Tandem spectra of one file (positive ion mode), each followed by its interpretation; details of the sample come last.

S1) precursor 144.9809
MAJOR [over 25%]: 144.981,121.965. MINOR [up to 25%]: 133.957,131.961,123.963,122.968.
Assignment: Reads as inorganic or metal-containing ion. It comes off at 13.5 min.

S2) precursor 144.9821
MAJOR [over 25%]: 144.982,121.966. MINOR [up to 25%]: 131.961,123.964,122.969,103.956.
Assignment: Reads as inorganic or metal-containing ion. It comes off at 14.1 min.

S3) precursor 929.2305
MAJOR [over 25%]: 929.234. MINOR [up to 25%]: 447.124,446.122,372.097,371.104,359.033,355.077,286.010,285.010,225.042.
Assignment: Reads as siloxane background ion. A better scan would help confirm this. It comes off at 14.1 min.

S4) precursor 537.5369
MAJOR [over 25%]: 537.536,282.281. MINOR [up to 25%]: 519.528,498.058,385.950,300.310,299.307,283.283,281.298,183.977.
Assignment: Ion formula C34H69N2O2+; adduct and structure open. A better scan would help confirm this. It comes off at 14.3 min.

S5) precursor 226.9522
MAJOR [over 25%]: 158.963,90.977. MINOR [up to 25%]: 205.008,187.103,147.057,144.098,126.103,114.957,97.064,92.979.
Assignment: Reads as salt cluster ion (C3HO4F3Na3+). It comes off at 14.6 min.

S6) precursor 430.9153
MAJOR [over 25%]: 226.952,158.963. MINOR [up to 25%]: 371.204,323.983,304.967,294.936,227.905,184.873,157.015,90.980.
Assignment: Reads as inorganic or metal-containing ion. It comes off at 14.6 min.

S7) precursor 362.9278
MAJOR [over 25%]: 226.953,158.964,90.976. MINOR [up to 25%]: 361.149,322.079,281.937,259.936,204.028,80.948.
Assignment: Reads as inorganic or metal-containing ion. It comes off at 14.6 min.

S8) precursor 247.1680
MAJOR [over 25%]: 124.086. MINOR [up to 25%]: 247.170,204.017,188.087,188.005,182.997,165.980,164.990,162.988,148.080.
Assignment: Ion formula C12H19N6+; adduct and structure open. A better scan would help confirm this. It comes off at 14.6 min.
Assigned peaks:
  m/z 124.086 C6H10N3+

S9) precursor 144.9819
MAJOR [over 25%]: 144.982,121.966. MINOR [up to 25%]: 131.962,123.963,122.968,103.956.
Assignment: Reads as inorganic or metal-containing ion. It comes off at 14.6 min.

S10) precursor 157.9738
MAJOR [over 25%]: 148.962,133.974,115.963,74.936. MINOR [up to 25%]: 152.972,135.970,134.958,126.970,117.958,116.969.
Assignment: Reads as inorganic or metal-containing ion. It comes off at 14.7 min.

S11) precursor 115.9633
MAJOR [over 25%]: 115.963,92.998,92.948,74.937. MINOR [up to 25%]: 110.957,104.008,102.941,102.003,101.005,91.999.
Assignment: Reads as inorganic or metal-containing ion. A better scan would help confirm this. It comes off at 14.7 min.

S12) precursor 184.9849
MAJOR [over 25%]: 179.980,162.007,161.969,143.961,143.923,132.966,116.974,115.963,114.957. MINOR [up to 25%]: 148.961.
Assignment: Reads as inorganic or metal-containing ion. It comes off at 14.7 min.

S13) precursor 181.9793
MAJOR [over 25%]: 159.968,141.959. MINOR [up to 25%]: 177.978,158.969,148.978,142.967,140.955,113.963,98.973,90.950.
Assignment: Reads as inorganic or metal-containing ion. It comes off at 14.7 min.

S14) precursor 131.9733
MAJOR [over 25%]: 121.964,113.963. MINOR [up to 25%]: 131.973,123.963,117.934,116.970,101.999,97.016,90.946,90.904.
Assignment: Reads as iron adduct ion (FeC2H6NO2+). It comes off at 14.7 min.

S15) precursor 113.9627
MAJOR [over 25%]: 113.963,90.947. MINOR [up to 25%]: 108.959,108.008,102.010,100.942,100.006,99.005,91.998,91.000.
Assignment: Reads as iron adduct ion (FeC2H4NO+). A better scan would help confirm this. It comes off at 14.7 min.

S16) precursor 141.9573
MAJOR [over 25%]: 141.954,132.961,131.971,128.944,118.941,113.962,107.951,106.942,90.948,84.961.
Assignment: Reads as inorganic or metal-containing ion. A better scan would help confirm this. It comes off at 14.8 min.

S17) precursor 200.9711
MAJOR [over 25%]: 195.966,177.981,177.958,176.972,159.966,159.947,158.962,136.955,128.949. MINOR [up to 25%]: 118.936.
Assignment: Reads as inorganic or metal-containing ion. It comes off at 14.8 min.

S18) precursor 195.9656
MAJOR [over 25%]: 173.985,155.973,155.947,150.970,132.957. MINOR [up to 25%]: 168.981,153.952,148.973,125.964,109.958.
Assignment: Reads as inorganic or metal-containing ion. A better scan would help confirm this. It comes off at 14.8 min.

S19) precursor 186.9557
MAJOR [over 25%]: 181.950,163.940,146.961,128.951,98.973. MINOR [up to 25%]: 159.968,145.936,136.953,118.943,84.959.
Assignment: Reads as inorganic or metal-containing ion. A better scan would help confirm this. It comes off at 14.8 min.

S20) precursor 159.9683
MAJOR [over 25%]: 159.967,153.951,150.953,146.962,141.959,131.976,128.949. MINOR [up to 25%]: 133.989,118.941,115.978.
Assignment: Reads as inorganic or metal-containing ion. It comes off at 14.9 min.

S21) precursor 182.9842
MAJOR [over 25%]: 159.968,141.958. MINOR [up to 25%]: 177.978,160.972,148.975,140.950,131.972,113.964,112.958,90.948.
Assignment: Reads as inorganic or metal-containing ion. It comes off at 14.9 min.

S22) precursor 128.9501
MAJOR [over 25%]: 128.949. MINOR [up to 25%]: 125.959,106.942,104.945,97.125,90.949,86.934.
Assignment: Best ion formula, uncertain: C2H3Cl2O2+. A better scan would help confirm this. It comes off at 14.9 min.

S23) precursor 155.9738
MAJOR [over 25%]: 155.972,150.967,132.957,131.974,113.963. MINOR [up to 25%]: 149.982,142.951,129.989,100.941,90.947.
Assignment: Reads as inorganic or metal-containing ion. It comes off at 14.9 min.

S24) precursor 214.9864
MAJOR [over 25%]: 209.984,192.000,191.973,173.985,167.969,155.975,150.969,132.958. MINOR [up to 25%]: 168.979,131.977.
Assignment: Reads as inorganic or metal-containing ion. It comes off at 14.9 min.

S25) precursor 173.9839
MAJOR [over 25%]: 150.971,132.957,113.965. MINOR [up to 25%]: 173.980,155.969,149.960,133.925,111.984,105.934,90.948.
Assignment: Reads as inorganic or metal-containing ion. A better scan would help confirm this. It comes off at 15.0 min.

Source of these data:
Instrument: maXis 4G
Run type: blank
Data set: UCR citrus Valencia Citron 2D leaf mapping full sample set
